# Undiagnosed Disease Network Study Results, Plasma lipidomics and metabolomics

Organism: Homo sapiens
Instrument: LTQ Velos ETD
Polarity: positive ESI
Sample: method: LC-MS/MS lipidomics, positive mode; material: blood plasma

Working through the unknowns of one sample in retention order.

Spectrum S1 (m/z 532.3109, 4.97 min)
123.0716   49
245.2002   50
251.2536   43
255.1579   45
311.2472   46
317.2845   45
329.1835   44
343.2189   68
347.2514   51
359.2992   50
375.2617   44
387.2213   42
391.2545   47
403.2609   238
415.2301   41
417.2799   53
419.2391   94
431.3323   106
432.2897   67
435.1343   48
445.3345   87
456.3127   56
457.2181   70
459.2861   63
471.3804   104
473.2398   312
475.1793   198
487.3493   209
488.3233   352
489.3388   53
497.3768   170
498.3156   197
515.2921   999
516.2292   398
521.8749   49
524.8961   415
Precursor loses CO2 to 488.3233, C3H9N to 473.2398.

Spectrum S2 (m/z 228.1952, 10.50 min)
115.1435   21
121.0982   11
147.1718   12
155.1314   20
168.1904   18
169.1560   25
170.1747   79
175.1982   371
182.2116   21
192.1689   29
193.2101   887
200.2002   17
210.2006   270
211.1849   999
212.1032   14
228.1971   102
Ion formula probably C13H26NO2+. Some main peaks are unassigned, so the spectrum may be mixed.

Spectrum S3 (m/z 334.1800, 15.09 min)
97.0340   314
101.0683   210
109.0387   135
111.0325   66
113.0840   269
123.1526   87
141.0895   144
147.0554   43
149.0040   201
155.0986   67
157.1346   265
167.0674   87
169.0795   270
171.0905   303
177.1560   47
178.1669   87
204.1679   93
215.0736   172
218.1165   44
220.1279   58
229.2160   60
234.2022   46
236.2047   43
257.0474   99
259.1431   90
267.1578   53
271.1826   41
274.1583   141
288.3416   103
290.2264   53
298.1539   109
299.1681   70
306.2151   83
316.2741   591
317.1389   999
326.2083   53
Precursor loses C2H4O2 to 274.1583. By mass alone: 109.0387 C5H5N2O+.

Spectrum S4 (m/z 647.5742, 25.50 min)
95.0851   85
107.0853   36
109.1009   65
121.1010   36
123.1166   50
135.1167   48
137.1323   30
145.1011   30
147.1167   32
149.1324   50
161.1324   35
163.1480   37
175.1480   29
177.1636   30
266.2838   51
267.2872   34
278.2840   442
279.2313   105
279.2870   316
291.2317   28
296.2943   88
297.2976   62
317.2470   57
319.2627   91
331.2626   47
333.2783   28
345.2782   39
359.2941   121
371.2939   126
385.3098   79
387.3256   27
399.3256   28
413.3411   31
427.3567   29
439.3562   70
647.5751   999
By mass alone: 163.1480 C12H19+, 161.1324 C12H17+, 149.1324 C11H17+, 147.1167 C11H15+, 145.1011 C11H13+, 137.1323 C10H17+, 135.1167 C10H15+, 123.1166 C9H15+, 121.1010 C9H13+, 109.1009 C8H13+, 107.0853 C8H11+, 95.0851 C7H11+.
